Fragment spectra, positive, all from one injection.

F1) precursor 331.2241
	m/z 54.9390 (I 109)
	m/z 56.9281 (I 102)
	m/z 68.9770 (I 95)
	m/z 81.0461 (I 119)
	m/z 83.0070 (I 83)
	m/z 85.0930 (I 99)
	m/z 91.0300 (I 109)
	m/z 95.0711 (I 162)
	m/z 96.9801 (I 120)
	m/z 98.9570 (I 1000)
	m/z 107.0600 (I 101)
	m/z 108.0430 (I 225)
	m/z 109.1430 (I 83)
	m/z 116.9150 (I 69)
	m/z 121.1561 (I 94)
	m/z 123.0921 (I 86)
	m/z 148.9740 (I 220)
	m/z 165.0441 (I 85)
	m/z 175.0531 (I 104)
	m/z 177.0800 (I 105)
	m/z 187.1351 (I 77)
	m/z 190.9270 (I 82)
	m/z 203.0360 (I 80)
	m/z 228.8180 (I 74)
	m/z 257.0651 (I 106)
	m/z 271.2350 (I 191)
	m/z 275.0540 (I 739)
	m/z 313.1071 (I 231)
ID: Best ion formula, uncertain: C19H32NaO3+. This ion alone may not settle the call. Observed at 15.7 min.

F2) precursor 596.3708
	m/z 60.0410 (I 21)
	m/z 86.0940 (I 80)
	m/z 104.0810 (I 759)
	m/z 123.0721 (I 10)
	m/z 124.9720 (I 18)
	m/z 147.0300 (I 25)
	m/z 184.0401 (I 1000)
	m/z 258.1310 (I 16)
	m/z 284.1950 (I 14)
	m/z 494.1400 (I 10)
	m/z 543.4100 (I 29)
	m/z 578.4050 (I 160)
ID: The ion is C32H55NO7P+. A better scan would help confirm this. Observed at 15.7 min.

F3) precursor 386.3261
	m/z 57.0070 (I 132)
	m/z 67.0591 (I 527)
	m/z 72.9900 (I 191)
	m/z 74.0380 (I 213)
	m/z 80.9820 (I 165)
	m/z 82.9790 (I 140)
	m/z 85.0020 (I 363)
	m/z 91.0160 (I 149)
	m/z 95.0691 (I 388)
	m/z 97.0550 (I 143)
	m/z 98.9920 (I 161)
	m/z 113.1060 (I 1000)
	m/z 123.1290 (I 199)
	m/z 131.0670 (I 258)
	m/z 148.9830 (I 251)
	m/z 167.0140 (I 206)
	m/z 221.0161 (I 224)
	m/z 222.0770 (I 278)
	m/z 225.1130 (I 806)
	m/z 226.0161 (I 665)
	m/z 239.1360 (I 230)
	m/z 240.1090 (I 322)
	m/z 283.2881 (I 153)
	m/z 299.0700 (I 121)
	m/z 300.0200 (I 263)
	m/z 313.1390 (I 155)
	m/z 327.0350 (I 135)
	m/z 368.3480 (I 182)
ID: Best ion formula, uncertain: C22H44NO4+. Some main peaks are unassigned, so the spectrum may be mixed. Observed at 15.8 min.

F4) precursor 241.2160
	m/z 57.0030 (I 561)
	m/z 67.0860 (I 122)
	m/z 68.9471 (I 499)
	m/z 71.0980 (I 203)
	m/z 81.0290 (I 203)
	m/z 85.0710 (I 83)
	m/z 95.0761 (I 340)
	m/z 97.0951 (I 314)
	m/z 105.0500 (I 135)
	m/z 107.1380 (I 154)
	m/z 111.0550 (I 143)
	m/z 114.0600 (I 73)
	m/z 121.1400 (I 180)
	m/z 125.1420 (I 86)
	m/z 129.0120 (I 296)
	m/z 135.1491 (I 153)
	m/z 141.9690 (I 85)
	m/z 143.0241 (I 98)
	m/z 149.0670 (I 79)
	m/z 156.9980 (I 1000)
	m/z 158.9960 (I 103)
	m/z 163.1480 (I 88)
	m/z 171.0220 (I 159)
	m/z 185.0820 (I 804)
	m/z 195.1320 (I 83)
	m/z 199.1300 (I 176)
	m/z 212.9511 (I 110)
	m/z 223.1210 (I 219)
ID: Best ion formula, uncertain: C15H29O2+. This ion alone may not settle the call. Some main peaks are unassigned, so the spectrum may be mixed. Observed at 15.7 min.

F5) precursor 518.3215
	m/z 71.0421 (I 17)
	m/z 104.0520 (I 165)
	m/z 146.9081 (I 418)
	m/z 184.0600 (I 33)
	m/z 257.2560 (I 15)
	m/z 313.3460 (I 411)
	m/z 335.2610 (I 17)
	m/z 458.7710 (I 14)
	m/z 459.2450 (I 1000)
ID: The ion is C24H50NNaO7P+. Observed at 15.8 min.

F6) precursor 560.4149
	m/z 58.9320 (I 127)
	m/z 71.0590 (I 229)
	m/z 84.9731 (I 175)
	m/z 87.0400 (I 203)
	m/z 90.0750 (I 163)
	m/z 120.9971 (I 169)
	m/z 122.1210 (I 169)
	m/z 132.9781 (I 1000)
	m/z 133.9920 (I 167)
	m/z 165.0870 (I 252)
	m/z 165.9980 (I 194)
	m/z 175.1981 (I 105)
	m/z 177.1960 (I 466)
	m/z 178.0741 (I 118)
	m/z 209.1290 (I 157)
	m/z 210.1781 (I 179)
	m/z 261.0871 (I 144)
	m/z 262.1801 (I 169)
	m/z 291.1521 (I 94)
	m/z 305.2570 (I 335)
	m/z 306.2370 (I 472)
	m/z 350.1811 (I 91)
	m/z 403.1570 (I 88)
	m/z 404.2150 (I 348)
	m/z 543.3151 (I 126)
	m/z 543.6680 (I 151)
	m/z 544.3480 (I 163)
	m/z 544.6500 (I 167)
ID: The ion is C30H58NO8+. A better scan would help confirm this. Some main peaks are unassigned, so the spectrum may be mixed. Observed at 15.8 min.

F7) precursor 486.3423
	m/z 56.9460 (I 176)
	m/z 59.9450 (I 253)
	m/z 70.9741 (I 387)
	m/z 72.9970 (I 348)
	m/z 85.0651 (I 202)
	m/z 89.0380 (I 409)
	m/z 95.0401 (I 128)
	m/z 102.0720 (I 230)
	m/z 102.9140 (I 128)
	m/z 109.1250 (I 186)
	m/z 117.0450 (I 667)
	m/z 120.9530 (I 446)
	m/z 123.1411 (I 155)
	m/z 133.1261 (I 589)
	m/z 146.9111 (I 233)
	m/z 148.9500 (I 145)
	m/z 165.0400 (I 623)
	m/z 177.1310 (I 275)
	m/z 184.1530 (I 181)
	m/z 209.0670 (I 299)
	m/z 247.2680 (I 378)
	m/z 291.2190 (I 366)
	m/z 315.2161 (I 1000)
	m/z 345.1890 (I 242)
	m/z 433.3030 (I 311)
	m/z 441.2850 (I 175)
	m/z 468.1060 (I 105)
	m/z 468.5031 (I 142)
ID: Best ion formula, uncertain: C26H48NO7+. Observed at 15.8 min.

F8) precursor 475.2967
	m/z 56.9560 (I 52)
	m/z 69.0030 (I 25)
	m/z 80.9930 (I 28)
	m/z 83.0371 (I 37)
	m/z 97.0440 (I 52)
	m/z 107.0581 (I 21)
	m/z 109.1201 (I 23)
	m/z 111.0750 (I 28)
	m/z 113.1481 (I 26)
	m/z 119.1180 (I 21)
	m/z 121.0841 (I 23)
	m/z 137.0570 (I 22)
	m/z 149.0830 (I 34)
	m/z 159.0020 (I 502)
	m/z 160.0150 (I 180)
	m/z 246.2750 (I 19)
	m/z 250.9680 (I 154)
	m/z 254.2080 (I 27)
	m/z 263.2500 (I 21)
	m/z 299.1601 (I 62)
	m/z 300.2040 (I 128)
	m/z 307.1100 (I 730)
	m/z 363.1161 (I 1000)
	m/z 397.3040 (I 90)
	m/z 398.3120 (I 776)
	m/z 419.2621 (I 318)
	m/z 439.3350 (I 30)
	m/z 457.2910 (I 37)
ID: The ion is C28H44O4P+. A better scan would help confirm this. Observed at 15.8 min.

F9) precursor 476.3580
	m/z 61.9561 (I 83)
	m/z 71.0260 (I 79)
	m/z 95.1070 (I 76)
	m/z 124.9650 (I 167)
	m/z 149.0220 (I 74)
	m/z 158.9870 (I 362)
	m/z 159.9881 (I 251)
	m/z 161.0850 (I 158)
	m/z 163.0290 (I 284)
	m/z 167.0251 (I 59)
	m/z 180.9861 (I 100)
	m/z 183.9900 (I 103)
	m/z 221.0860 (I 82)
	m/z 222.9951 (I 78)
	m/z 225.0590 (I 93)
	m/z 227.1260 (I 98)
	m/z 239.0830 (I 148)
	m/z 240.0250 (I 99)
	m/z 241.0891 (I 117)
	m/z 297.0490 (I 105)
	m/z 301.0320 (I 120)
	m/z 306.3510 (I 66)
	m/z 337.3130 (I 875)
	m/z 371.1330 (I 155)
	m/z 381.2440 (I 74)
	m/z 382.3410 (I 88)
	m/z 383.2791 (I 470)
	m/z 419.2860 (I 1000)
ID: Likely siloxane background ion. A better scan would help confirm this. Observed at 15.7 min.

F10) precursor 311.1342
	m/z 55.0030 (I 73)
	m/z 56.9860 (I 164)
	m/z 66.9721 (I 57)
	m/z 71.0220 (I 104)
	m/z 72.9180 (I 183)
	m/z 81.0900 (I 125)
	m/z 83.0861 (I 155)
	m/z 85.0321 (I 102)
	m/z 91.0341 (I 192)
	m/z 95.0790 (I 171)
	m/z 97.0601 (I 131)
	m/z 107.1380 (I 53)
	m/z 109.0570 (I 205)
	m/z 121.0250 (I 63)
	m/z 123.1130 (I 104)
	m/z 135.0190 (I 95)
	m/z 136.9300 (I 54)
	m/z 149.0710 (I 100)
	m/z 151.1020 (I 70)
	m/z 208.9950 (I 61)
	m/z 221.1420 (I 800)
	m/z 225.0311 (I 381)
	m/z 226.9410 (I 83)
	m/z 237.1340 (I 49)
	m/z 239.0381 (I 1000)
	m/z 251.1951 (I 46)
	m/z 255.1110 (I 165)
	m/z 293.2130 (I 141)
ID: Likely metal adduct ion. A better scan would help confirm this. Observed at 15.7 min.

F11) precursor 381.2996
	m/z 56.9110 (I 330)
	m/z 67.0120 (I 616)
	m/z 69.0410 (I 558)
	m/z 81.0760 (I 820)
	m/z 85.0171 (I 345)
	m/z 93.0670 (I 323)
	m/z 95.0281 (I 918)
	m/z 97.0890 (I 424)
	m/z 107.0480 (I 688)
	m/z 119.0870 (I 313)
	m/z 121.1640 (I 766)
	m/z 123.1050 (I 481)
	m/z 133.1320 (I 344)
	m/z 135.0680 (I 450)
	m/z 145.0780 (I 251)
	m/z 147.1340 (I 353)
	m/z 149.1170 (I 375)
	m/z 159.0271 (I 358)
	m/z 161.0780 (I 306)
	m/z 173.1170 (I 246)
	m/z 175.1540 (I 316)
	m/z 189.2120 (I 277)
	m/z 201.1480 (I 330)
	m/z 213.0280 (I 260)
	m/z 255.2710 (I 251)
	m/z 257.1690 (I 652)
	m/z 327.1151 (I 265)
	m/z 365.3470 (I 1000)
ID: Best ion formula, uncertain: C23H41O4+. May be an in-source fragment. Some main peaks are unassigned, so the spectrum may be mixed. Observed at 15.7 min.

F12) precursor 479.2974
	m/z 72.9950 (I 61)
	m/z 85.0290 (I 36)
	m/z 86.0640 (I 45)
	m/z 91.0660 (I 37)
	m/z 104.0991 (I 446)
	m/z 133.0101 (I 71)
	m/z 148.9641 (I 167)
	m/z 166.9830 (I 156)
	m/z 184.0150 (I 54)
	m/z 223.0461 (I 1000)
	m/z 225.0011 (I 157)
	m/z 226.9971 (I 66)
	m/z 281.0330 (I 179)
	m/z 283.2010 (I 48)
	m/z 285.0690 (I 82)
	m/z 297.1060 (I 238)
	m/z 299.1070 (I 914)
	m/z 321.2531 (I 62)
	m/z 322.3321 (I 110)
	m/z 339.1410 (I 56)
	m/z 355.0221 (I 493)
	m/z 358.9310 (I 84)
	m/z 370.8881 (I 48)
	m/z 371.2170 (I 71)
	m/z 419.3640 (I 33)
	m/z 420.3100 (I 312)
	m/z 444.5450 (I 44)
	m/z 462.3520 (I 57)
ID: Best ion formula, uncertain: C25H44NaO7+. This ion alone may not settle the call. Some main peaks are unassigned, so the spectrum may be mixed. Observed at 15.8 min.

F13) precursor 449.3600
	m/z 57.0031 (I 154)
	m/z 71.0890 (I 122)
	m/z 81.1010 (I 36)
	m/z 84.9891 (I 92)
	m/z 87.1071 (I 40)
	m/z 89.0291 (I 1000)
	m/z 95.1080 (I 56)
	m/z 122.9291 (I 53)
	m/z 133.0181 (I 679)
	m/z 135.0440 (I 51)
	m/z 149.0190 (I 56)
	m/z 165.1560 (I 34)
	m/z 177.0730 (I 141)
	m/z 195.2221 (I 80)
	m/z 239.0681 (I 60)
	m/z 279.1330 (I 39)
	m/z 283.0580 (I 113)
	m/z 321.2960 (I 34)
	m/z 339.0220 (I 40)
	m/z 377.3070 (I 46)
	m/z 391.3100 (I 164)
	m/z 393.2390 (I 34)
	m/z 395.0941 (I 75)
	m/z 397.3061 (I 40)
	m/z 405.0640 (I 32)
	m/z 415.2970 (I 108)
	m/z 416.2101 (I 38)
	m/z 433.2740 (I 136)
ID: The ion is C26H50NaO4+. This ion alone may not settle the call. Some main peaks are unassigned, so the spectrum may be mixed. Observed at 15.7 min.

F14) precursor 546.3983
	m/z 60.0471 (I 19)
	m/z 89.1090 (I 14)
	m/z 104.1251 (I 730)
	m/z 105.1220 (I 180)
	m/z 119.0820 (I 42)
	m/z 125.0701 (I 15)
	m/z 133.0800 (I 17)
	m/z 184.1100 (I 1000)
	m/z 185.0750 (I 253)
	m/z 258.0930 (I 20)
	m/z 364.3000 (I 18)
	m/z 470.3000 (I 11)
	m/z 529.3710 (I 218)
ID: Best ion formula, uncertain: C29H56NO8+. A better scan would help confirm this. Observed at 15.7 min.

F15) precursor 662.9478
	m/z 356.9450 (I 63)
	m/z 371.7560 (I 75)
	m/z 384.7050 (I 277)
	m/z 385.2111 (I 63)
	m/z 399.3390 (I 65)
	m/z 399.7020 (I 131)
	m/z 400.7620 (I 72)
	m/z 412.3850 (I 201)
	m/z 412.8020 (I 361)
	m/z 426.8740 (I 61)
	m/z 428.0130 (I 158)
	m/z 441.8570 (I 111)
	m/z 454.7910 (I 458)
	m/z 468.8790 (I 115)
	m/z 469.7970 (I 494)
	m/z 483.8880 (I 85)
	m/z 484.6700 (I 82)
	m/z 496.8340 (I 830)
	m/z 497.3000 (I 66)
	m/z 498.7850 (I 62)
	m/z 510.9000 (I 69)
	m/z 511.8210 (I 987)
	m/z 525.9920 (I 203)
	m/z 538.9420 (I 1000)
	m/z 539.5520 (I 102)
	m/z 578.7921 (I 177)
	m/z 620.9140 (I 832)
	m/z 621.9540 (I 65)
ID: Likely inorganic or metal-containing ion. Observed at 15.7 min.

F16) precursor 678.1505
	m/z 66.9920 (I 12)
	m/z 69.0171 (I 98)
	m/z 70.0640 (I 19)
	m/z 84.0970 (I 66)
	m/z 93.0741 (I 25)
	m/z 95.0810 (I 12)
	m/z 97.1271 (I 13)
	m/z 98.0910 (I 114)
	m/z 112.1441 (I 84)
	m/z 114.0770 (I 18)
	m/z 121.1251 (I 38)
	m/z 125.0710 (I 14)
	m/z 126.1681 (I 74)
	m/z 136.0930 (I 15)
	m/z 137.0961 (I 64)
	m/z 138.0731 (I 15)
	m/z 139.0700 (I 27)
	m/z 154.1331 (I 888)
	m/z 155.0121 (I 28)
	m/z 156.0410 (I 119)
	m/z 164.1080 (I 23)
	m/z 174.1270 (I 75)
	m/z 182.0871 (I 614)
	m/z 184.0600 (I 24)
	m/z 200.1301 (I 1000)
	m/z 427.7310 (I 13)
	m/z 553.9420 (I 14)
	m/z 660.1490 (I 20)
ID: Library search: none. No confident formula. Observed at 15.8 min.

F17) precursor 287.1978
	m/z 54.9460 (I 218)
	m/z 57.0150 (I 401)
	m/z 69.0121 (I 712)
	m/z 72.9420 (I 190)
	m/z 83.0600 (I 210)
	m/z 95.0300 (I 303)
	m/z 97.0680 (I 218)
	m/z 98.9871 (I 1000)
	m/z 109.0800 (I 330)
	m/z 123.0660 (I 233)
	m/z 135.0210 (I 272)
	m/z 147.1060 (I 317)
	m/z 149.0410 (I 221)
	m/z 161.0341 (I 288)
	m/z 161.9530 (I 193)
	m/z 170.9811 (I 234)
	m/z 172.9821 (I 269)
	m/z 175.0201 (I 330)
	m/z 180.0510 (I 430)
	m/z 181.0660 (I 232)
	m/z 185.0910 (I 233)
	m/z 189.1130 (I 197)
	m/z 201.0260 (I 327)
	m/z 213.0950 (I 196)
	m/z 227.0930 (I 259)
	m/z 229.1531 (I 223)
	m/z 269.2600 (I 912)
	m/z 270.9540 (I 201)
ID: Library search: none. No confident formula. Observed at 15.7 min.

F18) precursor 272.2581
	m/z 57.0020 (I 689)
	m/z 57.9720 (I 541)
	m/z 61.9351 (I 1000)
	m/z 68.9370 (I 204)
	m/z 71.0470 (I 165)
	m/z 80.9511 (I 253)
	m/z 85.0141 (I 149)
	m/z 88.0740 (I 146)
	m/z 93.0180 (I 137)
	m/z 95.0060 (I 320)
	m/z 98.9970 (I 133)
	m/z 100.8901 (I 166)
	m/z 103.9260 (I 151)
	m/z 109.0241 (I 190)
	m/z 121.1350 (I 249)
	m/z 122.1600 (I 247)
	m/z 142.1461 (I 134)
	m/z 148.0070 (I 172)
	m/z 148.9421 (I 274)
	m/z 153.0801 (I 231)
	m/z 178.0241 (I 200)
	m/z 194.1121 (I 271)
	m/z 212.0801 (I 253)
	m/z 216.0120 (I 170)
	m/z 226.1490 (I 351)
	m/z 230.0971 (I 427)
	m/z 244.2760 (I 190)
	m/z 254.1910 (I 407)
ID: Best ion formula, uncertain: C16H34NO2+. Some main peaks are unassigned, so the spectrum may be mixed. Observed at 15.7 min.

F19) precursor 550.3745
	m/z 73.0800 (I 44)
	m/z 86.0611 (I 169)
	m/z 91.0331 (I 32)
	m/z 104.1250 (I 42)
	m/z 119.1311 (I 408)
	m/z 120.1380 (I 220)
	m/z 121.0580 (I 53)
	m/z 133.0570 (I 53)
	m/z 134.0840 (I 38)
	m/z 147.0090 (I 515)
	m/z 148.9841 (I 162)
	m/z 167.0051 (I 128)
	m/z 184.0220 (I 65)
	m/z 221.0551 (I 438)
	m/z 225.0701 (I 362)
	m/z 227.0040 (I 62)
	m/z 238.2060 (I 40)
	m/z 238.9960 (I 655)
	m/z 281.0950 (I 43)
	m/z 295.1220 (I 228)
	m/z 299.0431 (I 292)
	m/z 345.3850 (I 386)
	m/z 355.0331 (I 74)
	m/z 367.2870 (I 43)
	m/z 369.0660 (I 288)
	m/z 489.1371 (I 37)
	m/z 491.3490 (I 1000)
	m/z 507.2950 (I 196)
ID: Likely siloxane background ion. A better scan would help confirm this. Observed at 15.8 min.

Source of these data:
Species: Homo sapiens
MS platform: Orbitrap Eclipse
Study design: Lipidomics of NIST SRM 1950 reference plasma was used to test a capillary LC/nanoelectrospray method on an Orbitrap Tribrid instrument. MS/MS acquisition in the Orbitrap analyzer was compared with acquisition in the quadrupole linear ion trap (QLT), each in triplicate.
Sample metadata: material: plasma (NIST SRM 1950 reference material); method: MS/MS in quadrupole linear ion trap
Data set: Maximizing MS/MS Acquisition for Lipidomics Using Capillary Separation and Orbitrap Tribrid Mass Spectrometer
